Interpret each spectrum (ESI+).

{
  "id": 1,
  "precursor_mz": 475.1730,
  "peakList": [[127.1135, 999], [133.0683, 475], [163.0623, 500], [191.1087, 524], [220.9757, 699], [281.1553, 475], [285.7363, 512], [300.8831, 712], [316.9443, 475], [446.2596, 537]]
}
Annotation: Unknown. RT 1771 s. Energy setting: 15.

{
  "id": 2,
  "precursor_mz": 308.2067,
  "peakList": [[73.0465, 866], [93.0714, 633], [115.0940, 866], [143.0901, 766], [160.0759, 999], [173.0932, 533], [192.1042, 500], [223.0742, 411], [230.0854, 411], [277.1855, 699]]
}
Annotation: By mass alone: 93.0714 C7H9+. RT 1772 s. Energy setting: 15.

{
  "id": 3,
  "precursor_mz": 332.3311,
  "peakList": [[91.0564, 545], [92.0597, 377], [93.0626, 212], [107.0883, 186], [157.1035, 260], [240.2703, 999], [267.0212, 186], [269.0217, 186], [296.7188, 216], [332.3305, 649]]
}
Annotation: [M]+ of C23H42N; a weak lead is Benzyl-dimethyl-tetradecylammonium, CCCCCCCCCCCCCC[N+](C)(C)Cc1ccccc1 or something close to it. Some main peaks are unassigned, so the spectrum may be mixed. RT 1772 s. Energy setting: 15.

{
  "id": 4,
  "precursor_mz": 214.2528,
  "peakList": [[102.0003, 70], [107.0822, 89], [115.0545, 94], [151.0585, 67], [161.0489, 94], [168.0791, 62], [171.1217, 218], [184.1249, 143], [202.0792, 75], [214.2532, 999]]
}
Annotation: Tentative composition C14H32N+. RT 1773 s. Energy setting: 15.

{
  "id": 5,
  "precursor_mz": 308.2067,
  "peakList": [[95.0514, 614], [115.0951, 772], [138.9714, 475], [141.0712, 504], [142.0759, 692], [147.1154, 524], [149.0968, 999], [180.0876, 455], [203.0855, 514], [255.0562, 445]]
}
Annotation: No confident match or formula. RT 1773 s. Energy setting: 15.

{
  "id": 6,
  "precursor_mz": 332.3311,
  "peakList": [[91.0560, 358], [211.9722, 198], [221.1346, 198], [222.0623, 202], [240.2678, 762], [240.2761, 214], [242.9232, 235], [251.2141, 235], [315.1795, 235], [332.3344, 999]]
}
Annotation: [M]+ of C23H42N; a weak lead is Benzyl-dimethyl-tetradecylammonium, CCCCCCCCCCCCCC[N+](C)(C)Cc1ccccc1 or something close to it. RT 1773 s. Energy setting: 15.

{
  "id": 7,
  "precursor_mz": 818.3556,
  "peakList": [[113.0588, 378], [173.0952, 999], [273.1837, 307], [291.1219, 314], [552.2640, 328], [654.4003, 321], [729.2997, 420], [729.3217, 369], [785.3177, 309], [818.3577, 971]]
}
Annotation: No confident match or formula. RT 1773 s. Energy setting: 15.

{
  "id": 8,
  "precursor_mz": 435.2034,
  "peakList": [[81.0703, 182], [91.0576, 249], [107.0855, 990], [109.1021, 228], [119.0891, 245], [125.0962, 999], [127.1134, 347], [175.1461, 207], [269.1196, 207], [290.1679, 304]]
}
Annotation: By mass alone: 109.1021 C8H13+, 81.0703 C6H9+. RT 1775 s. Energy setting: 15.

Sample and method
Acquired on: Waters SYNAPT G2-S
